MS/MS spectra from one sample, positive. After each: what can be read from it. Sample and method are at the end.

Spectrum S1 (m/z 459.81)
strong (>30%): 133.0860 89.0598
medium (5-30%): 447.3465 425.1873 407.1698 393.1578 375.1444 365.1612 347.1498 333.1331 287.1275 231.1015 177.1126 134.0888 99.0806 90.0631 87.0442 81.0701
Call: By mass alone: 133.0860 C6H13O3+, 99.0806 C6H11O+, 89.0598 C4H9O2+, 87.0442 C4H7O2+, 81.0701 C6H9+. Elutes at 6.1 min.

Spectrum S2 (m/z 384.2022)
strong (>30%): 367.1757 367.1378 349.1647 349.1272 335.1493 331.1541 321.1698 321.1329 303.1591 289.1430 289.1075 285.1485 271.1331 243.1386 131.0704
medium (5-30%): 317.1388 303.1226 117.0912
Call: By mass alone: 131.0704 C6H11O3+, 117.0912 C6H13O2+. Elutes at 6.1 min.

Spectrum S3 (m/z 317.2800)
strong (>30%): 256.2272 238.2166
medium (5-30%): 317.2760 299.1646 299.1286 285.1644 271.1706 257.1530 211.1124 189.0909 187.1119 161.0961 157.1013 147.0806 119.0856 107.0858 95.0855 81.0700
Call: By mass alone: 107.0858 C8H11+, 95.0855 C7H11+, 81.0700 C6H9+. Elutes at 6.1 min.

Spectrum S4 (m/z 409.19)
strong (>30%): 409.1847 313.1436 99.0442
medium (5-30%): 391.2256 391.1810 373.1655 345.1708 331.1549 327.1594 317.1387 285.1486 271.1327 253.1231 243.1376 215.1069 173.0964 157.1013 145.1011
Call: By mass alone: 157.1013 C12H13+, 145.1011 C11H13+, 99.0442 C5H7O2+. Elutes at 6.1 min.

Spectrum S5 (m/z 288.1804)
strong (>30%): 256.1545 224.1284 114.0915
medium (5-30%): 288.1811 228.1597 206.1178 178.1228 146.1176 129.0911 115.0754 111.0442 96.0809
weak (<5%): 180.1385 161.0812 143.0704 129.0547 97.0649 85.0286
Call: By mass alone: 146.1176 C7H16NO2+, 129.0911 C7H13O2+, 115.0754 C6H11O2+, 114.0915 C6H12NO+, 111.0442 C6H7O2+, 96.0809 C6H10N+. Elutes at 6.1 min.

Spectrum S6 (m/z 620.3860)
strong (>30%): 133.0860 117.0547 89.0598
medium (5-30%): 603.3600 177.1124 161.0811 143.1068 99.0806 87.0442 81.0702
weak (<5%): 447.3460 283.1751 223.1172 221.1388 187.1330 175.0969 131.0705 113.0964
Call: By mass alone: 161.0811 C7H13O4+, 143.1068 C8H15O2+, 133.0860 C6H13O3+, 117.0547 C5H9O3+, 99.0806 C6H11O+, 89.0598 C4H9O2+, 87.0442 C4H7O2+, 81.0702 C6H9+. Elutes at 6.1 min.

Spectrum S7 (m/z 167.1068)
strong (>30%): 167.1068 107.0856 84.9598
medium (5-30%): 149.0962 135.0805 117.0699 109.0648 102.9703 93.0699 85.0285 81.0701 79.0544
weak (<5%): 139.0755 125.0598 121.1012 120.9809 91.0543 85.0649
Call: By mass alone: 149.0962 C10H13O+, 135.0805 C9H11O+, 109.0648 C7H9O+, 107.0856 C8H11+, 93.0699 C7H9+, 85.0285 C4H5O2+, 81.0701 C6H9+, 79.0544 C6H7+. Elutes at 6.1 min.

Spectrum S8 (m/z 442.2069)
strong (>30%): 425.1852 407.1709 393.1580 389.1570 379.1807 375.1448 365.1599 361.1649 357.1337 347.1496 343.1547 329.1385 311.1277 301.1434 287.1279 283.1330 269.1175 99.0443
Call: By mass alone: 99.0443 C5H7O2+. Elutes at 6.2 min.

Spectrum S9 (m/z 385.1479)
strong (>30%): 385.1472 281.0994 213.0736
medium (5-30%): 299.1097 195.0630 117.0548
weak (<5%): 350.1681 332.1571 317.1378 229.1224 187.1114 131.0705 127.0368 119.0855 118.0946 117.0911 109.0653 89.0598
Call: By mass alone: 117.0911 C6H13O2+, 117.0548 C5H9O3+, 89.0598 C4H9O2+. Elutes at 6.2 min.

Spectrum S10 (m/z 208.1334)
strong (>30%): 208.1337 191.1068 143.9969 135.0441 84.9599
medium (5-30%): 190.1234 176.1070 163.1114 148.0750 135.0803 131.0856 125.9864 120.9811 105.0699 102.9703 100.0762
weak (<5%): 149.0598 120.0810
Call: By mass alone: 131.0856 C10H11+, 105.0699 C8H9+, 100.0762 C5H10NO+. Elutes at 6.2 min.

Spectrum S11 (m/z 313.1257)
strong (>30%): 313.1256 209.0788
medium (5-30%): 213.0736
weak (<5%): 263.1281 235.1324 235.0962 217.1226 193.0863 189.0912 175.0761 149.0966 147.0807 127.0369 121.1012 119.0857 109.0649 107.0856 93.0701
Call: By mass alone: 121.1012 C9H13+, 109.0649 C7H9O+, 107.0856 C8H11+. Elutes at 6.2 min.

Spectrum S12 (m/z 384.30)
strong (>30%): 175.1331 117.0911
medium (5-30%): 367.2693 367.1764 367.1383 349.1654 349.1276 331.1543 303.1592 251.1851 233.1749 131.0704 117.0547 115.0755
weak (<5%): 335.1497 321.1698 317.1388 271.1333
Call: By mass alone: 131.0704 C6H11O3+, 117.0911 C6H13O2+, 117.0547 C5H9O3+, 115.0755 C6H11O2+. Elutes at 6.2 min.

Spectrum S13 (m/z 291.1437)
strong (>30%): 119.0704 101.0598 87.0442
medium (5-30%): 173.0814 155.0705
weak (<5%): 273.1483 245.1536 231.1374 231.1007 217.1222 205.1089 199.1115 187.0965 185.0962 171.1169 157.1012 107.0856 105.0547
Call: By mass alone: 155.0705 C8H11O3+, 119.0704 C5H11O3+, 101.0598 C5H9O2+, 87.0442 C4H7O2+. Elutes at 6.2 min.

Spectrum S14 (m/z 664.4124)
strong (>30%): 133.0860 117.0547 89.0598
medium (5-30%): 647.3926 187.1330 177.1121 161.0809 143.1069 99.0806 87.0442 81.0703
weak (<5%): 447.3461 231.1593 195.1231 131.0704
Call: By mass alone: 143.1069 C8H15O2+, 133.0860 C6H13O3+, 117.0547 C5H9O3+, 99.0806 C6H11O+, 89.0598 C4H9O2+, 87.0442 C4H7O2+, 81.0703 C6H9+. Elutes at 6.2 min.

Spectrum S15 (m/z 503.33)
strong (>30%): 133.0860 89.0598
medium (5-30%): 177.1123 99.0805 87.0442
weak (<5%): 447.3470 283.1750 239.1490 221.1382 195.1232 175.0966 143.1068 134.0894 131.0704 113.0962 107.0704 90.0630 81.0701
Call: By mass alone: 133.0860 C6H13O3+, 99.0805 C6H11O+, 89.0598 C4H9O2+, 87.0442 C4H7O2+. Elutes at 6.3 min.

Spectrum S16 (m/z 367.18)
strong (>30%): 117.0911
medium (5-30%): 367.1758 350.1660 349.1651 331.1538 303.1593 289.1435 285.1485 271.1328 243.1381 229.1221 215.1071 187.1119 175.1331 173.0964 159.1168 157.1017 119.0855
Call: By mass alone: 159.1168 C12H15+, 157.1017 C12H13+, 119.0855 C9H11+, 117.0911 C6H13O2+. Elutes at 6.3 min.

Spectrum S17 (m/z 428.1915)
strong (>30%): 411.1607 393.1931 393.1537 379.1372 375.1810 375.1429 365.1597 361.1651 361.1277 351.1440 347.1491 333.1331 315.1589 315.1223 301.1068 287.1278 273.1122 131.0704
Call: By mass alone: 131.0704 C6H11O3+. Elutes at 6.3 min.

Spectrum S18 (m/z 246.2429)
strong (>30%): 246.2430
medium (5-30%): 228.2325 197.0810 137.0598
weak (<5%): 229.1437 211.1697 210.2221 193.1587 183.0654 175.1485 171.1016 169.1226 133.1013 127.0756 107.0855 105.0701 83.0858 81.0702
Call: Not annotated. Elutes at 6.3 min.

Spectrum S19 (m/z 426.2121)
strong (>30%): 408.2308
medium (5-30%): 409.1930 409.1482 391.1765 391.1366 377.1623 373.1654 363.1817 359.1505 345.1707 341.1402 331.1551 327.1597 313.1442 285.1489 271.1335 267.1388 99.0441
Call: By mass alone: 99.0441 C5H7O2+. Elutes at 6.3 min.

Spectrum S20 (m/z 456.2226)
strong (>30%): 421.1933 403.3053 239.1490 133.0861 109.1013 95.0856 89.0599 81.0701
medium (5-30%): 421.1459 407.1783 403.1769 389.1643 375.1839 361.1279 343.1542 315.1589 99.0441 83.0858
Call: By mass alone: 133.0861 C6H13O3+, 109.1013 C8H13+, 99.0441 C5H7O2+, 95.0856 C7H11+, 89.0599 C4H9O2+, 83.0858 C6H11+, 81.0701 C6H9+. Elutes at 6.3 min.

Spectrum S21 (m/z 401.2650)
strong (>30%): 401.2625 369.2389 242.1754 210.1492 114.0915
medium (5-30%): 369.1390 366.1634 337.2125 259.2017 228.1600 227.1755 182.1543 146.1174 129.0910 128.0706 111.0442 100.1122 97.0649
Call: By mass alone: 129.0910 C7H13O2+, 128.0706 C6H10NO2+, 114.0915 C6H12NO+, 111.0442 C6H7O2+, 100.1122 C6H14N+, 97.0649 C6H9O+. Elutes at 6.3 min.

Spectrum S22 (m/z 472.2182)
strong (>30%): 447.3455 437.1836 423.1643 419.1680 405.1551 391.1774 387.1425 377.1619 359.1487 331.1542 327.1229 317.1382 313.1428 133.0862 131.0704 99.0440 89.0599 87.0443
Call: By mass alone: 133.0862 C6H13O3+, 131.0704 C6H11O3+, 99.0440 C5H7O2+, 89.0599 C4H9O2+, 87.0443 C4H7O2+. Elutes at 6.3 min.

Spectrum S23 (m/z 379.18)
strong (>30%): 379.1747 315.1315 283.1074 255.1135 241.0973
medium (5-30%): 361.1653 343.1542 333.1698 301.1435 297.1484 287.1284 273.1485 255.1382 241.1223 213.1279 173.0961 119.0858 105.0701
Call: By mass alone: 119.0858 C9H11+, 105.0701 C8H9+. Elutes at 6.4 min.

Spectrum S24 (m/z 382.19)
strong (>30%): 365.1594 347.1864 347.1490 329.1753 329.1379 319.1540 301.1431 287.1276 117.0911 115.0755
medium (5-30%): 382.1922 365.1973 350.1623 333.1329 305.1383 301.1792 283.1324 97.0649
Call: Reads as metal adduct ion. Estimated probability 0.59. Elutes at 6.4 min.

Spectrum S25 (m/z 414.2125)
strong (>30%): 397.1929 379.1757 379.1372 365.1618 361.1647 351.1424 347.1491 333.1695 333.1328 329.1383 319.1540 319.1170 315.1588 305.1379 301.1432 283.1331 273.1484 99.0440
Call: By mass alone: 99.0440 C5H7O2+. Elutes at 6.4 min.

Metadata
Source given for the study: environmental samples
Acquired on: Q Exactive
Study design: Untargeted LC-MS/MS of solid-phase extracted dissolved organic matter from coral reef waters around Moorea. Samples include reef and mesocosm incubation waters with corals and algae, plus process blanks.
Extract: solid-phase extraction (PPL)
Setting: coral reef, Moorea
Material: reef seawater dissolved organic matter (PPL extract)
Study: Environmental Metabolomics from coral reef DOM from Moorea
Keywords: DOM, Coral Reef, Moorea, Diossolved Organic Matter, Environmental Metabolomics
Accession: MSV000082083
